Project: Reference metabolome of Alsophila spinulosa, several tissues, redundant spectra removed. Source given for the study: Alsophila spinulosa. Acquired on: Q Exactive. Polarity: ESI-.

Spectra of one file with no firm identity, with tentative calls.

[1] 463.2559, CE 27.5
> 70 % at m/z 463.2560 [C22H39O10- precursor]	59.0139 [C2H3O2-].
10–30 % at m/z 71.0139 [C3H3O2-]	101.0244 [C4H5O3-]	85.0295 [C4H5O2-].
≤ 10 % at m/z 73.0296 [C3H5O2-]	113.0247 [C5H5O3-]	445.2468	83.0139 [C4H3O2-]	385.2248 [C20H33O7- loss of C2H6O3]	99.0087	55.0188	57.0345.
Ion formula probably C22H39O10-.

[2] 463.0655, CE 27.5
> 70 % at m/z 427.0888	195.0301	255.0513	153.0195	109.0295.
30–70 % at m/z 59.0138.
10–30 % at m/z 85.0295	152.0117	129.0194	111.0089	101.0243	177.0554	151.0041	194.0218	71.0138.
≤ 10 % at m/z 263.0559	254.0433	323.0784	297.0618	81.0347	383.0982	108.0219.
Mass differences fit HCl to 427.0888. Small ions: 129.0194 C5H5O4-, 111.0089 C5H3O3-, 109.0295 C6H5O2-, 101.0243 C4H5O3-, 85.0295 C4H5O2-, 81.0347 C5H5O-, 71.0138 C3H3O2-, 59.0138 C2H3O2-. Tentative formulas, best first: C18H20ClO12- 0.10.

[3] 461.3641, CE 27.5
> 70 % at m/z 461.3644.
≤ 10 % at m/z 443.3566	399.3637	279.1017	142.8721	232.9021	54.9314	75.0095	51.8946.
Ion formula probably C29H49O4-.

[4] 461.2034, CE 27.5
> 70 % at m/z 59.0139 [C2H3O2-]	239.1290 [C13H19O4-]	161.0245 [C9H5O3-].
30–70 % at m/z 57.0346 [C3H5O-]	221.1184 [C13H17O3-]	195.1392 [C12H19O2-]	425.1481.
10–30 % at m/z 133.0293 [C8H5O2-]	71.0139 [C3H3O2-]	89.0245 [C3H5O3-]	113.0246 [C5H5O3-].
≤ 10 % at m/z 135.0455 [C8H7O2-]	119.0349 [C4H7O4-]	101.0247 [C4H5O3-]	85.0298 [C4H5O2-]	137.0971 [C9H13O-]	161.0456	153.0194	195.0303	73.0297	125.0970	109.0297.
Ion formula probably C21H33O11-.

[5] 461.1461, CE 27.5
> 70 % at m/z 257.0822 [C15H13O4-].
30–70 % at m/z 241.0509 [C14H9O4-].
≤ 10 % at m/z 109.0296 [C6H5O2-]	59.0138 [C2H3O2-]	195.0297 [C9H7O5-]	153.0198 [C7H5O4-]	242.0585	145.0298	119.0504	224.0475	401.0896	213.0561	187.0403	197.0607	172.0530	161.0243	199.0397.
C23H25O10-; most likely C23H26O10 as [M-H]-. No structure assigned.
Candidates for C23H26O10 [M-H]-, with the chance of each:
  COc1ccc(C=Cc2cc(O)cc(OC3OC(COC(C)=O)C(O)C(O)C3O)c2)cc1O (34%)
  something else (66%)

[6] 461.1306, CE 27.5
> 70 % at m/z 59.0138 [C2H3O2-].
30–70 % at m/z 73.0294 [C3H5O2-]	101.0244 [C4H5O3-]	71.0138 [C3H3O2-].
10–30 % at m/z 150.0324 [C8H6O3-•]	165.0558 [C9H9O3-]	113.0246 [C5H5O3-]	161.0457 [C6H9O5-]	89.0244 [C3H5O3-]	96.9600	83.0139 [C4H3O2-].
≤ 10 % at m/z 85.0293 [C4H5O2-]	131.0350 [C5H7O4-]	119.0351 [C4H7O4-]	195.0665 [C10H11O4-]	143.0349 [C6H7O4-]	149.0456 [C5H9O5-]	135.0453 [C8H7O2-]	195.0508 [C6H11O7-]	221.0672	75.0087	122.0375.
C19H25O13-; most likely C19H26O13 as [M-H]-. No structure assigned.

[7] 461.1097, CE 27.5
> 70 % at m/z 195.0300 [C9H7O5-]	153.0194 [C7H5O4-]	109.0295 [C6H5O2-]	401.0884 [C20H17O9- loss of C2H4O2].
30–70 % at m/z 145.0296 [C9H5O2-]	241.0508 [C14H9O4-]	187.0403 [C11H7O3-]	119.0502 [C8H7O-].
10–30 % at m/z 257.0826 [C15H13O4-]	255.0514 [C11H11O7-]	59.0138 [C2H3O2-]	152.0117 [C7H4O4-•]	165.0193 [C8H5O4-]	117.0345 [C8H5O-]	159.0451 [C10H7O2-]	163.0406 [C9H7O3-]	383.0764 [C20H15O8- loss of C2H6O3]	93.0347 [C6H5O-]	242.0582 [C14H10O4-•]	269.0097.
≤ 10 % at m/z 123.0452 [C7H7O2-]	133.0298 [C8H5O2-].
Ion formula probably C22H21O11-.

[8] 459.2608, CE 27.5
> 70 % at m/z 59.0139 [C2H3O2-].
10–30 % at m/z 71.0138 [C3H3O2-].
≤ 10 % at m/z 417.2499 [C21H37O8- loss of C2H2O]	101.0244 [C4H5O3-]	85.0295 [C4H5O2-]	89.0245 [C3H5O3-]	113.0247 [C5H5O3-]	399.2387 [C21H35O7- loss of C2H4O2]	73.0295 [C3H5O2-]	415.2699	211.1335	161.0457	83.0139	355.2498.
C23H39O9-; most likely C23H40O9 as [M-H]-. No structure assigned.
